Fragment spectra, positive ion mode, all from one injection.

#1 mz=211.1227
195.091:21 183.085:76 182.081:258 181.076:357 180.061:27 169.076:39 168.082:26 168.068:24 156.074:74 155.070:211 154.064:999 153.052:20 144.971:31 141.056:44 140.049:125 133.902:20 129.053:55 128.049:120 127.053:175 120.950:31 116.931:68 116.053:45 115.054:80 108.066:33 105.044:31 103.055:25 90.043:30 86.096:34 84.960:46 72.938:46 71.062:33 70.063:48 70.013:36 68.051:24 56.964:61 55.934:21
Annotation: Tentatively 1-propyl-9H-pyrido[3,4-b]indole, CCCc1nccc2c1[nH]c1ccccc12 (C14H14N2, [M+H]+). A better scan would help confirm this. (p = 0.59). Retention 264 s.
Candidates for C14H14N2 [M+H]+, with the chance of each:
59% 1-propyl-9H-pyrido[3,4-b]indole, CCCc1nccc2c1[nH]c1ccccc12
41% none of these
Peak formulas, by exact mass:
115.054 = C9H7+ (C5H8N2 lost)
127.053 = C10H7+ (C4H8N2 lost)
128.049 = C9H6N+ (C5H9N lost)
140.049 = C10H6N+ (C4H9N lost)
154.064 = C11H8N+ (C3H7N lost)
181.076 = C12H9N2+ (C2H6 lost)

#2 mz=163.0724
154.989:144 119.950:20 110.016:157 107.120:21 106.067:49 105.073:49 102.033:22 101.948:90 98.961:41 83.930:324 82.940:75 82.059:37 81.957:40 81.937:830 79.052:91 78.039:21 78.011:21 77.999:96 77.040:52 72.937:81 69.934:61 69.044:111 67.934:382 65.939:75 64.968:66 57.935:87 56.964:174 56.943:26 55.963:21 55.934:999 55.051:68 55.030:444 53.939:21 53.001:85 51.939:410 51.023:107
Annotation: By mass alone: 69.044 C3H5N2+, 55.030 C2H3N2+, 51.023 C4H3+. Retention 307 s.

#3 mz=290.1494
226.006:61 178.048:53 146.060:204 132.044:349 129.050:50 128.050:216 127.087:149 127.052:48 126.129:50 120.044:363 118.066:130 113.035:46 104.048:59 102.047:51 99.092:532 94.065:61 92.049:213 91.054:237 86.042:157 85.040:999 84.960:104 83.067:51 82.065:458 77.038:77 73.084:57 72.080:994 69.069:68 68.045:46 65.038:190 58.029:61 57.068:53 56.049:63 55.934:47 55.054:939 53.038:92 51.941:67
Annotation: Best ion formula, uncertain: C15H20N3O3+. (p = 0.69). Retention 270 s.
Peak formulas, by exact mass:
53.038 = C4H5+
55.054 = C4H7+
56.049 = C3H6N+
58.029 = C2H4NO+
65.038 = C5H5+
69.069 = C5H9+
72.080 = C4H10N+
77.038 = C6H5+
82.065 = C5H8N+
85.040 = C3H5N2O+
91.054 = C7H7+
92.049 = C6H6N+
94.065 = C6H8N+
99.092 = C5H11N2+
113.035 = C4H5N2O2+
118.066 = C8H8N+
120.044 = C7H6NO+
127.087 = C6H11N2O+
132.044 = C8H6NO+
146.060 = C9H8NO+

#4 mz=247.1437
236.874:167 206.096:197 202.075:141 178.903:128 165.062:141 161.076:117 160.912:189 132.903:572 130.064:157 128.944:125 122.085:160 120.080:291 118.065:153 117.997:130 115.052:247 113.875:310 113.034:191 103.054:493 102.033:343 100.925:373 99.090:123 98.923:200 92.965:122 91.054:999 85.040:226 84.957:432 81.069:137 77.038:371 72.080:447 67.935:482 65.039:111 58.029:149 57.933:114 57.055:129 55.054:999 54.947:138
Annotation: Best ion formula, uncertain: C14H19N2O2+. Retention 279 s.

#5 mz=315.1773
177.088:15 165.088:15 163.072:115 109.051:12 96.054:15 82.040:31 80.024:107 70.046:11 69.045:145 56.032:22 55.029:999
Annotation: Ranked ion formulas (unconfirmed): C12H23N6O4+, score 0.44. By mass alone: 80.024 C3H2N3+, 69.045 C3H5N2+, 55.029 C2H3N2+. Retention 303 s.

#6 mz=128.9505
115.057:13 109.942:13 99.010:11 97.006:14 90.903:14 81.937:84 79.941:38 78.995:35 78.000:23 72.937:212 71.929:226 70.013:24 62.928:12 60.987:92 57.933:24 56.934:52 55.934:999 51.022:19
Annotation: Reads as inorganic or metal-containing ion. (p = 0.80). Retention 261 s.

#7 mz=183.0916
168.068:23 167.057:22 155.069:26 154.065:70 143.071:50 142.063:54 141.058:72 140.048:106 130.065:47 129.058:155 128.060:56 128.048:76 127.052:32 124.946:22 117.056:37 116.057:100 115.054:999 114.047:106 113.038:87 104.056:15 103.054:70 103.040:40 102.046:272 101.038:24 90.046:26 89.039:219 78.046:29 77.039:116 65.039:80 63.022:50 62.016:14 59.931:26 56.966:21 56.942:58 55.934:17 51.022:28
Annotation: [M+H]+ of C12H10N2, probably Harman, Cc1nccc2c1[nH]c1ccccc12. Class: Harmala alkaloids. (p = 0.76). Retention 319 s.
Candidates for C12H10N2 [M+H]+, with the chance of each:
76% Harman, Cc1nccc2c1[nH]c1ccccc12
24% none of these
Peak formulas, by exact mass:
63.022 = C5H3+
65.039 = C5H5+
77.039 = C6H5+ phenyl
89.039 = C7H5+ (C5H6N2 lost)
102.046 = C8H6+•
103.054 = C8H7+ (C4H4N2 lost)
113.038 = C9H5+ (C3H6N2 lost)
114.047 = C9H6+•
115.054 = C9H7+ (C3H4N2 lost)
128.048 = C9H6N+ (C3H5N lost)
129.058 = C9H7N+•
130.065 = C9H8N+ (C3H3N lost)
140.048 = C10H6N+ (C2H5N lost)
154.065 = C11H8N+ (CH3N lost)

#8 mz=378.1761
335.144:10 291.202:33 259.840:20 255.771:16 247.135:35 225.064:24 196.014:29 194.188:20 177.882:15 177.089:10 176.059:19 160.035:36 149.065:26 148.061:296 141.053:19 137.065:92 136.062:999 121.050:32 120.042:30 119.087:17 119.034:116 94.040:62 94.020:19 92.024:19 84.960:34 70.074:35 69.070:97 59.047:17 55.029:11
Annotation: By mass alone: 136.062 C5H6N5+, 94.040 C4H4N3+, 69.070 C5H9+. Retention 282 s.

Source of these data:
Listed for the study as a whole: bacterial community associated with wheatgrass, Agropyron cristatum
MS platform: Agilent iFunnel 6550 Q-ToF LC/MS System
Study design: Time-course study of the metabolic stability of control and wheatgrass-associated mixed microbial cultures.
Material: mixed microbial culture
Data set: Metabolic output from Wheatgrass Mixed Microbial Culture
